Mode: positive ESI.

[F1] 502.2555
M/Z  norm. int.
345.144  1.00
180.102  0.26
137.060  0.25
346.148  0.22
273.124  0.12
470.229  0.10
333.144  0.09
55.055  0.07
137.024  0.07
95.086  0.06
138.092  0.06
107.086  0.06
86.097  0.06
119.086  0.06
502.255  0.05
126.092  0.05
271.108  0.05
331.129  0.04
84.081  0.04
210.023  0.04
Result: C26H36N3O7+; most likely C26H35N3O7 as [M+H]+. No structure assigned. This scan alone may not settle the call. Elutes at 221 s.
Peak formulas, by exact mass: m/z 502.255 precursor; m/z 470.229 C25H32N3O6+ (loss of CH4O); m/z 345.144 C18H21N2O5+; m/z 333.144 C17H21N2O5+; m/z 331.129 C17H19N2O5+; m/z 273.124 C15H17N2O3+; m/z 271.108 C15H15N2O3+; m/z 180.102 C10H14NO2+; m/z 138.092 C8H12NO+; m/z 137.060 C8H9O2+; m/z 137.024 C7H5O3+; m/z 126.092 C7H12NO+; m/z 119.086 C9H11+; m/z 107.086 C8H11+; m/z 95.086 C7H11+; m/z 86.097 C5H12N+; m/z 84.081 C5H10N+; m/z 55.055 C4H7+

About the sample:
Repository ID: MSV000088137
